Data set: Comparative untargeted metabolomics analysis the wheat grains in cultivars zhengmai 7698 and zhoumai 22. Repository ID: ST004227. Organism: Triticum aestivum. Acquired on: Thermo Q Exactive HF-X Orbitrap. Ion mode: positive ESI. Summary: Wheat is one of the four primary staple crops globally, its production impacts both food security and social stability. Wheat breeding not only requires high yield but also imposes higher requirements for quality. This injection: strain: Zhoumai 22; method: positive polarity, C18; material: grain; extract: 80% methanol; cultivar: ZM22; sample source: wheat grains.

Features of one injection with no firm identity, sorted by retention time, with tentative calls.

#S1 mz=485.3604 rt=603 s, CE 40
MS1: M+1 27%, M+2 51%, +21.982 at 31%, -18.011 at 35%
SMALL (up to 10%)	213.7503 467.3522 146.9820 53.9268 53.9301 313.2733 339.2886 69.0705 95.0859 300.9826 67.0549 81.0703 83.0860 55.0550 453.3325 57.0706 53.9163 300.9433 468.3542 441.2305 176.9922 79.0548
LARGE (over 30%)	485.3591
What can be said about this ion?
Losses from the precursor: H2O to 467.3522. Low-mass fragments fit 95.0859 C7H11+, 83.0860 C6H11+, 81.0703 C6H9+, 79.0548 C6H7+, 69.0705 C5H9+, 67.0549 C5H7+, 57.0706 C4H9+.

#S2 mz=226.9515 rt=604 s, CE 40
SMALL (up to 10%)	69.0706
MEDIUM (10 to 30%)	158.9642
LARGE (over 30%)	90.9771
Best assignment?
Probably not a sample metabolite as such: salt cluster ion, C3H3O6Na4+. The spectrum may be mixed.

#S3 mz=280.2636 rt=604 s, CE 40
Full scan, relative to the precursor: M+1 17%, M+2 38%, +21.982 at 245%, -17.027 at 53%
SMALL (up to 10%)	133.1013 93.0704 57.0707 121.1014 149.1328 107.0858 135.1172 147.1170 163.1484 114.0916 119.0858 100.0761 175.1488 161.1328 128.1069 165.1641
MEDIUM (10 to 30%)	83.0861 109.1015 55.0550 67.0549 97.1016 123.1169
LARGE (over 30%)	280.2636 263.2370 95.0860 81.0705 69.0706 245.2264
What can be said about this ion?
A weak lead: FA 18:2 amide, C18H33NO, [M+H]+.
Annotated peaks: 280.2636 C18H34NO+ precursor; 263.2370 C18H31O+ loss of NH3; 245.2264 C18H29+ loss of H2O + NH3; 165.1641 C12H21+ loss of C6H13NO; 163.1484 C12H19+ loss of C6H15NO; 149.1328 C11H17+ loss of C7H17NO; 147.1170 C11H15+ loss of C7H19NO; 135.1172 C10H15+ loss of C8H19NO; 133.1013 C10H13+ loss of C8H21NO; 128.1069 C7H14NO+ loss of C11H20; 123.1169 C9H15+ loss of C9H19NO; 121.1014 C9H13+ loss of C9H21NO; 119.0858 C9H11+ loss of C9H23NO; 114.0916 C6H12NO+ loss of C12H22; 109.1015 C8H13+ loss of C10H21NO; 107.0858 C8H11+ loss of C10H23NO; 100.0761 C5H10NO+ loss of C13H24; 97.1016 C7H13+ loss of C11H21NO; 95.0860 C7H11+ loss of C11H23NO; 93.0704 C7H9+ loss of C11H25NO; 83.0861 C6H11+ loss of C12H23NO; 81.0705 C6H9+ loss of C12H25NO; 69.0706 C5H9+; 67.0549 C5H7+; 57.0707 C4H9+; 55.0550 C4H7+
